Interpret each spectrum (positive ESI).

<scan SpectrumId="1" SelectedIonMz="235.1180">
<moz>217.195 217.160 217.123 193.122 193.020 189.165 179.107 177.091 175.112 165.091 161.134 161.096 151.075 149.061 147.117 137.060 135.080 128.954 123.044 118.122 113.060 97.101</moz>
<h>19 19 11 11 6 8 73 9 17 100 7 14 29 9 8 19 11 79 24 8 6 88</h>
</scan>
Low-mass fragments fit 113.060 C6H9O2+, 97.101 C7H13+. No formula scored well. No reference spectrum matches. Retention time: 713 s.

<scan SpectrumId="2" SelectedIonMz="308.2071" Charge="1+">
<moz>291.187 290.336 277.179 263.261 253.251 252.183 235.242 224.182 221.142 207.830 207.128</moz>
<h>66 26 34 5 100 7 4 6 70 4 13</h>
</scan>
Ion formula probably C14H30NO6+. Another ion of the same compound would help confirm this. Some main peaks are unassigned, so the spectrum may be mixed. Retention time: 712 s.

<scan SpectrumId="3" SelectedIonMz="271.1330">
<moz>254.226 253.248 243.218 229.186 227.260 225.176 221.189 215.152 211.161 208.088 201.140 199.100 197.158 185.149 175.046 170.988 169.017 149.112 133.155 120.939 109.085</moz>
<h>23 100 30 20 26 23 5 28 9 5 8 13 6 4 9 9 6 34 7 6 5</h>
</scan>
Composition C17H19O3+; not identified further. This scan alone may not settle the call. Some main peaks are unassigned, so the spectrum may be mixed. Retention time: 691 s.

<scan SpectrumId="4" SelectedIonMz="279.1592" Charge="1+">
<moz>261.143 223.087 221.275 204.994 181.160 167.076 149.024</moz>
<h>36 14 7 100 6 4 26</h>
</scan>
Composition C16H23O4+; not identified further. This scan alone may not settle the call. Some main peaks are unassigned, so the spectrum may be mixed. Retention time: 722 s.

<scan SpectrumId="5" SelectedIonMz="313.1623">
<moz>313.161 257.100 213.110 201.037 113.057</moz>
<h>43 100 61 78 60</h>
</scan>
C14H26NaO6+; most likely C14H26O6 as [M+Na]+. No structure assigned. Retention time: 719 s.
Peak assignments: m/z 113.057 C4H10NaO2+; m/z 201.037 C6H10NaO6+; m/z 213.110 C9H18NaO4+; m/z 257.100 C10H18NaO6+ loss of C4H8; m/z 313.161 C14H26NaO6+ precursor
Structure candidates for C14H26O6 [M+Na]+, most likely first: CC(C)(C)OC(=O)OCCCCOC(=O)OC(C)(C)C (in silico) (14%); not listed (86%)

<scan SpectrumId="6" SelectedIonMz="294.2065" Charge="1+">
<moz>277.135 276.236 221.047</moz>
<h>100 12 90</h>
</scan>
Composition C17H28NO3+; not identified further. Some main peaks are unassigned, so the spectrum may be mixed. Retention time: 715 s.

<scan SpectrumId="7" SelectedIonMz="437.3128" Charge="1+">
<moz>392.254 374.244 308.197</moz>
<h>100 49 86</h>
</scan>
Ion formula probably C23H41N4O4+. Retention time: 697 s.
Peak assignments: m/z 308.197 C16H26N3O3+; m/z 374.244 C21H32N3O3+ loss of C2H9NO; m/z 392.254 C21H34N3O4+ loss of C2H7N

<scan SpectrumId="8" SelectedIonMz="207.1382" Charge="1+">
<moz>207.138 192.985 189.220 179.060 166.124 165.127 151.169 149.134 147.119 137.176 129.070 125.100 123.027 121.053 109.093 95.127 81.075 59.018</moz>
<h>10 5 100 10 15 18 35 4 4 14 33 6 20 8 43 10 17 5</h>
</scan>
Composition C13H19O2+; not identified further. This scan alone may not settle the call. Some main peaks are unassigned, so the spectrum may be mixed. Retention time: 694 s.

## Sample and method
Organism: Homo sapiens
Mass spectrometer: LTQ Orbitrap Velos
Sample: material: primary lung fibroblasts; treatment: mock infection (no virus); time: 24 h; method: lipidomics LC-MS/MS, positive mode, HSS T3, LTQ Orbitrap Velos
Data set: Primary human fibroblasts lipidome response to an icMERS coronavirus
